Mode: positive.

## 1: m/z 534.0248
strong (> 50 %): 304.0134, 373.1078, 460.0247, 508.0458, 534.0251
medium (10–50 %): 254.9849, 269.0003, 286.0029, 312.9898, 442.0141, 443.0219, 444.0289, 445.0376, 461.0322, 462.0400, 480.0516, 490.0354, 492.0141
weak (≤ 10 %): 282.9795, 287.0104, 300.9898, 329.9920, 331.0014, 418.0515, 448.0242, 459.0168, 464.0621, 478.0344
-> Losses from the precursor: CO2 to 490.0354, C2H2O3 to 460.0247. Elutes at 3.4 min.

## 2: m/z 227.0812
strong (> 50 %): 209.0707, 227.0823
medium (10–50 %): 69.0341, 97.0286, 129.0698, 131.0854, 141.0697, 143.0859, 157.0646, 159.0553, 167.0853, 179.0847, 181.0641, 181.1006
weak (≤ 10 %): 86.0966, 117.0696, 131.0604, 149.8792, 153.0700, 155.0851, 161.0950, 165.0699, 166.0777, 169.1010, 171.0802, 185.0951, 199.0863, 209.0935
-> C13H11N2O2+; most likely C13H10N2O2 as [M+H]+. No structure assigned. Elutes at 3.3 min.
Annotated peaks: 69.0341 C4H5O+; 97.0286 C5H5O2+; 117.0696 C9H9+; 129.0698 C10H9+ (C3H2N2O2 lost); 131.0604 C8H7N2+ (C5H4O2 lost); 131.0854 C10H11+ (C3N2O2 lost); 141.0697 C11H9+ (C2H2N2O2 lost); 143.0859 C11H11+ (C2N2O2 lost); 153.0700 C12H9+ (CH2N2O2 lost); 155.0851 C12H11+ (CN2O2 lost); 157.0646 C11H9O+ (C2H2N2O lost); 159.0553 C9H7N2O+ (C4H4O lost); 171.0802 C12H11O+ (CN2O lost); 199.0863 C12H11N2O+ (CO lost); 209.0707 C13H9N2O+ (H2O lost); 227.0823 C13H11N2O2+ (precursor)

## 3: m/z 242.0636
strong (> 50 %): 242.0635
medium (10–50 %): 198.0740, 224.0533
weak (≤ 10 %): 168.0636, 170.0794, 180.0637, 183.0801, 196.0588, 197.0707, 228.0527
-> Best ion formula, uncertain: C8H13NNaO6+. Elutes at 3.3 min.
Annotated peaks: 170.0794 C6H13NNaO3+ (C2O3 lost); 196.0588 C7H11NNaO4+ (CH2O2 lost); 198.0740 C7H13NNaO4+ (CO2 lost); 224.0533 C8H11NNaO5+ (H2O lost); 242.0635 C8H13NNaO6+ (precursor)

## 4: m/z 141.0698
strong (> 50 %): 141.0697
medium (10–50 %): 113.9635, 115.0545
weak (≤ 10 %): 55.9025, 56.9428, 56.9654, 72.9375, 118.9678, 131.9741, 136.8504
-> Best ion formula, uncertain: C11H9+. Elutes at 3.3 min.

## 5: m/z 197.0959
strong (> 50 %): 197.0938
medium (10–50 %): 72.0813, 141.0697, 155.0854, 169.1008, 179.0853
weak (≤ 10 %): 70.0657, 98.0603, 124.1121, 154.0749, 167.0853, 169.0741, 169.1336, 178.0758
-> Losses from the precursor: H2O to 179.0853, CO to 169.1008, C2H2O to 155.0854. By mass alone: 155.0854 C12H11+, 141.0697 C11H9+, 72.0813 C4H10N+. Elutes at 3.3 min.

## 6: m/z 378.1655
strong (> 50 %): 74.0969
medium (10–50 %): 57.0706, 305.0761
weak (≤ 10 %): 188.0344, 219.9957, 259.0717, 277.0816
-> Tentative formulas, best first: C18H24N3O6+, score 0.64. The first would be C18H23N3O6 as [M+H]+. Assuming C18H24N3O6+: fragments: 259.0717 C13H11N2O4+, 74.0969 C4H12N+, 57.0706 C4H9+. Elutes at 3.2 min.

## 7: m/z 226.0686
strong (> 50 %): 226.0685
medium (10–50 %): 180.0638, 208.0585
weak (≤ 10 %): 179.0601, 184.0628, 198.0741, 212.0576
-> Composition C13H9N2O2+; not identified further. What was isolated is the M+1 isotope of that ion. Elutes at 3.4 min.

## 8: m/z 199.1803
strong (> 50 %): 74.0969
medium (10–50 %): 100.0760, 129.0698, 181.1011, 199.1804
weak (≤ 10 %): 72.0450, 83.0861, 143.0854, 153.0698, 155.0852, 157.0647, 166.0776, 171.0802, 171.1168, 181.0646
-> Best ion formula, uncertain: C11H23N2O+. The call may need more than this one scan. Elutes at 3.3 min.
Annotated peaks: 72.0450 C3H6NO+; 74.0969 C4H12N+; 83.0861 C6H11+; 100.0760 C5H10NO+ (C6H13N lost); 199.1804 C11H23N2O+ (precursor)
Candidates for C11H22N2O [M+H]+, with the chance of each: 3-cyclohexyl-1,1-diethylurea, CCN(CC)C(=O)NC1CCCCC1, p=0.17; none of these, p=0.83

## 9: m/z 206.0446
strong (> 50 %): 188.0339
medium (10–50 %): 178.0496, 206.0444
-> C10H8NO4+; most likely C10H7NO4 as [M+H]+. No structure assigned. Elutes at 3.3 min.
Annotated peaks: 178.0496 C9H8NO3+ (CO lost); 188.0339 C10H6NO3+ (H2O lost); 206.0444 C10H8NO4+ (precursor)

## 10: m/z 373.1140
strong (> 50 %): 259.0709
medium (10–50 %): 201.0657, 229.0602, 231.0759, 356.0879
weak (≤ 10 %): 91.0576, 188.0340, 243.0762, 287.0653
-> C17H17N4O6+; most likely C17H16N4O6 as [M+H]+. No structure assigned. Elutes at 3.3 min.
Annotated peaks: 188.0340 C10H6NO3+; 201.0657 C11H9N2O2+; 229.0602 C12H9N2O3+; 231.0759 C12H11N2O3+; 259.0709 C13H11N2O4+; 356.0879 C17H14N3O6+ (NH3 lost)

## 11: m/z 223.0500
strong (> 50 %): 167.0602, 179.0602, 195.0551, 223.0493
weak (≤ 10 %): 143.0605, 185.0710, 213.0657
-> C13H7N2O2+; most likely C13H6N2O2 as [M+H]+. No structure assigned. Elutes at 3.3 min.
Annotated peaks: 167.0602 C11H7N2+ (C2O2 lost); 179.0602 C12H7N2+ (CO2 lost); 195.0551 C12H7N2O+ (CO lost); 223.0493 C13H7N2O2+ (precursor)
Candidates, with the chance of each: 5-oxochromeno[4,3-b]pyridine-9-carbonitrile, N#Cc1ccc2oc(=O)c3cccnc3c2c1 as [M+H]+, p=0.12; 2-Hydroxyphenanzine-1-Carboxylic acid, O=C(O)c1c(O)ccc2nc3ccccc3nc12 as [M+H-H2O]+, p=0.03; O=c1oc2c(c3c1=c1ccccc1=N3)C=CN=2 as [M+H]+ (in silico), p=0.03; none of these, p=0.82

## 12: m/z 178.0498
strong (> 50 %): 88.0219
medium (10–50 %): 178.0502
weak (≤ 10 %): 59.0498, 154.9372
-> Composition C9H8NO3+; not identified further. Another ion of the same compound would help confirm this. Some main peaks are unassigned, so the spectrum may be mixed. Elutes at 3.3 min.

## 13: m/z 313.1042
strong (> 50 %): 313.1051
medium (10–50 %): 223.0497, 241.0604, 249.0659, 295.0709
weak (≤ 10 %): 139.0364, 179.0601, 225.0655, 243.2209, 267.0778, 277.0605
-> No annotation. Elutes at 3.3 min.

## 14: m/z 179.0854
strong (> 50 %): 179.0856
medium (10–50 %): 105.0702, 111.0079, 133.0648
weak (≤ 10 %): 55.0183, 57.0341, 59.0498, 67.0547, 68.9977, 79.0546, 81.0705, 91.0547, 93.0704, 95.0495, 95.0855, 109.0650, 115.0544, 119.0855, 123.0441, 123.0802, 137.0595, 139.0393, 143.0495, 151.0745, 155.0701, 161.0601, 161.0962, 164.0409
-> Composition C14H11+; not identified further. Another ion of the same compound would help confirm this. Elutes at 3.2 min.

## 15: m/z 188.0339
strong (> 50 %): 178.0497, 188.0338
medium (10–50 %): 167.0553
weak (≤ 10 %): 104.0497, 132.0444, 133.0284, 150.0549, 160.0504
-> Composition C10H6NO3+; not identified further. Another ion of the same compound would help confirm this. Some main peaks are unassigned, so the spectrum may be mixed. Elutes at 3.3 min.

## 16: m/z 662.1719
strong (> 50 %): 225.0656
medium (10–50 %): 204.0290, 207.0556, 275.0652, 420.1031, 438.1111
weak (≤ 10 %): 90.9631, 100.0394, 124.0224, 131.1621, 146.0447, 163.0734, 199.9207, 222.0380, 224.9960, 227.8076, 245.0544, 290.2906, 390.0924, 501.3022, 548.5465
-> By mass alone: 146.0447 C5H8NO4+, 100.0394 C4H6NO2+. Elutes at 3.4 min.

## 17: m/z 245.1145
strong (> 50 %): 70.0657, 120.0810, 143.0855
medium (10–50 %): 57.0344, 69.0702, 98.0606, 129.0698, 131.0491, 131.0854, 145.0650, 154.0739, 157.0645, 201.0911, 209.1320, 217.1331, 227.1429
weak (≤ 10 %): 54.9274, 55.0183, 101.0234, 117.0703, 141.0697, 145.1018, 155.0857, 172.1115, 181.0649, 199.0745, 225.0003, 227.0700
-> By mass alone: 145.1018 C11H13+, 131.0854 C10H11+, 120.0810 C8H10N+, 101.0234 C4H5O3+, 98.0606 C5H8NO+, 69.0702 C5H9+, 55.0183 C3H3O+. Commonly read as 120.0810 (phenylalanine immonium), though other structures fit. Elutes at 3.3 min.

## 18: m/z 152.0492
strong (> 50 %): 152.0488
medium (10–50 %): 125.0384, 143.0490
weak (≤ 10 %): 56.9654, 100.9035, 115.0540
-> Best ion formula, uncertain: C11H6N+. Elutes at 3.4 min.

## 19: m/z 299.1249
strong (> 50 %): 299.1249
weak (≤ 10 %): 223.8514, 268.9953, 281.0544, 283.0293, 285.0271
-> Composition C16H20NaO4+; not identified further. Another ion of the same compound would help confirm this. Elutes at 3.3 min.

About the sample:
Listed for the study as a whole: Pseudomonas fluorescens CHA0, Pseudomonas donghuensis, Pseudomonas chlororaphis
Instrument: Q Exactive HF
Preparation in this study: Dichloromethane extraction of bacterial cultures; Q Exactive HF LC-MS/MS.
Sample: extract: dichloromethane
Data set: Soil Pseudomonas - GAC signal identification
Keywords: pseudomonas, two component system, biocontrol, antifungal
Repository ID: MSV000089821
